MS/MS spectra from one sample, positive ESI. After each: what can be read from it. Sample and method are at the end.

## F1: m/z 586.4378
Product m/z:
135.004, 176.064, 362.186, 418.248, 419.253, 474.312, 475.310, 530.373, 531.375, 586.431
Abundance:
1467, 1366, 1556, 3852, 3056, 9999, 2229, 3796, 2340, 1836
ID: Tentative composition C38H56N3O2+. (p = 0.57). Retention time: 11.8 min.
Fragment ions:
  586.431 precursor
  530.373 C34H48N3O2+ loss of C4H8
  474.312 C30H40N3O2+
  418.248 C26H32N3O2+
  362.186 C22H24N3O2+

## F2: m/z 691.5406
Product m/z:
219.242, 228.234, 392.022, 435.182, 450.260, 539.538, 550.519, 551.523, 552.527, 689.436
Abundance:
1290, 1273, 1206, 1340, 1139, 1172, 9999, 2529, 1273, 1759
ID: Neutral losses: C2H8NO4P to 550.519. Retention time: 8.0 min.

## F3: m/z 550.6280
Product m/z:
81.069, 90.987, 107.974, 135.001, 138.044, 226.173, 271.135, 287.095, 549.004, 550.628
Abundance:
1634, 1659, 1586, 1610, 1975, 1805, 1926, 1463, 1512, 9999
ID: Tentative composition C38H80N+. Much of the strong signal is not assigned to this ion. Retention time: 12.2 min.

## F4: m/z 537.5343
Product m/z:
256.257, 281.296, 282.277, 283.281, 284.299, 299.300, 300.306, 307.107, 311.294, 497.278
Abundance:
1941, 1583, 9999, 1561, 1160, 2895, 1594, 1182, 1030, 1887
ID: Tentative composition C34H69N2O2+. Much of the strong signal is not assigned to this ion. Retention time: 10.5 min.

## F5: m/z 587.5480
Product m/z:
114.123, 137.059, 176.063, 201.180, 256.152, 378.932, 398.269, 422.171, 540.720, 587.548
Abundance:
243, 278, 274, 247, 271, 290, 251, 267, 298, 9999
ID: Tentative composition C36H72N2NaO2+. This ion alone may not settle the call. Retention time: 10.4 min.

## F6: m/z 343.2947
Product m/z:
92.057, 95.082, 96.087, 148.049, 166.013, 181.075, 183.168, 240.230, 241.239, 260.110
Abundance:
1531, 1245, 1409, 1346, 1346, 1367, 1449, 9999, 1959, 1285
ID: Ion formula C19H39N2O3+; adduct and structure open. Retention time: 5.4 min.

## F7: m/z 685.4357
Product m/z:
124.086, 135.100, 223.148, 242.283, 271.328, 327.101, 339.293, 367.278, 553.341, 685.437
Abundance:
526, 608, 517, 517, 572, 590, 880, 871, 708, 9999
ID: Ion formula C42H63NaO4P+; adduct and structure open. This ion alone may not settle the call. Retention time: 8.7 min.

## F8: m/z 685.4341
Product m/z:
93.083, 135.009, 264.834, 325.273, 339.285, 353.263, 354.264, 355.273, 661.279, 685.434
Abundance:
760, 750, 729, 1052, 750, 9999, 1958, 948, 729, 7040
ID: Tentative composition C42H63NaO4P+. This ion alone may not settle the call. Retention time: 8.5 min.

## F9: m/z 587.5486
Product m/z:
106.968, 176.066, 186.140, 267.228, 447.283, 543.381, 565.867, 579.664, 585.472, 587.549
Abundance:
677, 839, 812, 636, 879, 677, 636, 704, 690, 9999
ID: Tentative composition C36H72N2NaO2+. This ion alone may not settle the call. Retention time: 11.0 min.

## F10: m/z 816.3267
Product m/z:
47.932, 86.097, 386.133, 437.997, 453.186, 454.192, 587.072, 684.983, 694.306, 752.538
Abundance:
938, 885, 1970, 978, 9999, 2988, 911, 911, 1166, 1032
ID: By mass alone: 86.097 C5H12N+. Retention time: 6.0 min.

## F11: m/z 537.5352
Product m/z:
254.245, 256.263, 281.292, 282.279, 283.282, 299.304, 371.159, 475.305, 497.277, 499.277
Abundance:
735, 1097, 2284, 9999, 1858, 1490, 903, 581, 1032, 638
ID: Likely formula C34H68N2O2 ([M+H]+, ion C34H69N2O2+). (p = 0.71). Retention time: 10.5 min.
Possible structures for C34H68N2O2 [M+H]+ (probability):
  0.29 N-[2-(hexadecanoylamino)ethyl]hexadecanamide, CCCCCCCCCCCCCCCC(=O)NCCNC(=O)CCCCCCCCCCCCCCC
  0.04 2-hexyl-N-[2-(2-hexyldecanoylamino)ethyl]decanamide, CCCCCCCCC(CCCCCC)C(=O)NCCNC(=O)C(CCCCCC)CCCCCCCC
  0.67 other
Fragment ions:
  299.304 C18H39N2O+
  282.279 C18H36NO+
  281.292 C18H37N2+
  256.263 C16H34NO+
  254.245 C16H32NO+

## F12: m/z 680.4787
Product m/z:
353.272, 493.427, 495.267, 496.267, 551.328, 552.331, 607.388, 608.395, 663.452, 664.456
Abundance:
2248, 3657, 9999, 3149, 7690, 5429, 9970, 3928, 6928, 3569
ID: Tentative composition C42H67NO4P+. (p = 0.86). Retention time: 9.5 min.
Fragment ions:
  663.452 C42H64O4P+ loss of NH3
  607.388 C38H56O4P+ loss of C4H11N
  551.328 C34H48O4P+
  495.267 C30H40O4P+

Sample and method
Source given for the study: Homo sapiens
Acquired on: maXis
Preparation in this study: Isolates grown on Todd Hewitt agar plates, extracted and analyzed by LC-MS on a maXis qTOF.
Sample: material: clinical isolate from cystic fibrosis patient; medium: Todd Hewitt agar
Project: CF Strains Todd Hewitt Agar
Repository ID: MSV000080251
